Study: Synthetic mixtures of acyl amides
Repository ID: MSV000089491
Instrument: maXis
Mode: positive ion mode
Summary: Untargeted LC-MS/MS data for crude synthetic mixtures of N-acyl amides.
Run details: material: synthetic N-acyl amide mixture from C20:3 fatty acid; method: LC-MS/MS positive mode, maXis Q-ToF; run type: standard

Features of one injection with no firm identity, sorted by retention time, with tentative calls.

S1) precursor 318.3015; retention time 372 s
270.280 999 C17H36NO+
318.301 549 precursor
271.284 216
88.077 139 C4H10NO+
144.081 81
118.087 69 C5H12NO2+
81.071 64
91.053 52
147.117 52 C11H15+
150.061 51
300.292 51
128.988 50
123.083 47
137.097 46 C9H13O+
149.096 43
Annotation: Tentative composition C18H40NO3+.

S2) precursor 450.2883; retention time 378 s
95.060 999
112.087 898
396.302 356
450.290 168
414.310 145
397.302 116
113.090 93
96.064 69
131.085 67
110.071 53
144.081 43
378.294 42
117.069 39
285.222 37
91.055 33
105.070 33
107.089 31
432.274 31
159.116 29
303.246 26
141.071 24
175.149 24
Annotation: Precursor loses HCl to 414.310. By mass alone: 131.085 C10H11+, 112.087 C5H10N3+, 110.071 C5H8N3+, 95.060 C5H7N2+. No confident formula. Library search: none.

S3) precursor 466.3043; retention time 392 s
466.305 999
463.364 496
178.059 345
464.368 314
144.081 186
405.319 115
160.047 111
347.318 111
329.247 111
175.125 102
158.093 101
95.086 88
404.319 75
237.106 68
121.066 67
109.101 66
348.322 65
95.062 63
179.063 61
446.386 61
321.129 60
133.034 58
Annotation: By mass alone: 158.093 C6H12N3O2+, 95.086 C7H11+. No confident formula. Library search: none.

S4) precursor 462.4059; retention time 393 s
346.311 999 C23H40NO+
158.093 895 C6H12N3O2+
175.119 659
462.406 479 precursor
116.071 370 C5H10NO2+
446.335 347
404.316 338
347.318 213 C23H41NO+•
115.087 208 C5H11N2O+
417.387 186
112.088 180 C5H10N3+
130.097 163 C5H12N3O+
445.381 154 C28H49N2O2+
157.134 140 C8H17N2O+
93.070 123 C7H9+
434.410 122 C27H52N3O+
360.325 116
156.150 110 C8H18N3+
159.094 102
114.102 98 C5H12N3+
121.100 89
444.401 80
Annotation: Tentative composition C28H52N3O2+.

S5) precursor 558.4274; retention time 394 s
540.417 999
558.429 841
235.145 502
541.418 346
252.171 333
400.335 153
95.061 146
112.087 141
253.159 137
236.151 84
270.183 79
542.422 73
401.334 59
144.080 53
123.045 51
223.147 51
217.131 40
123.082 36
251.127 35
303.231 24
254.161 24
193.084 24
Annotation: Precursor loses H2O to 540.417. By mass alone: 123.045 C7H7O2+, 112.087 C5H10N3+, 95.061 C5H7N2+. No confident formula. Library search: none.

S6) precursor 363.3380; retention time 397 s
346.311 999 C23H40NO+
347.315 244
116.070 114
93.069 50
121.101 36
348.319 30
133.102 26
95.086 25
121.065 22
Annotation: Likely formula C23H42N2O ([M+H]+, ion C23H43N2O+).

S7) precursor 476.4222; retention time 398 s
476.420 999 precursor
100.076 547 C5H10NO+
144.081 309
346.309 262
360.326 144 C24H42NO+
347.311 129
156.078 98 C6H10N3O2+
169.096 63
444.322 63
112.112 60 C7H14N+
474.375 58
145.088 56
458.421 55
459.391 50
434.418 46
171.148 35
189.168 32
460.411 32
110.071 32 C5H8N3+
177.158 32
458.391 30
83.051 28
Annotation: Tentative composition C29H54N3O2+.

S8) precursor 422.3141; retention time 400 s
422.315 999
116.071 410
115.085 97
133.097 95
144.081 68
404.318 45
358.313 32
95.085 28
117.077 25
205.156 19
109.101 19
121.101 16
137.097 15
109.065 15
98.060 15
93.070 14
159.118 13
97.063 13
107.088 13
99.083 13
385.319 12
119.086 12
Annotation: Ion formula C25H41N3NaO+; adduct and structure open. This ion alone may not settle the call.
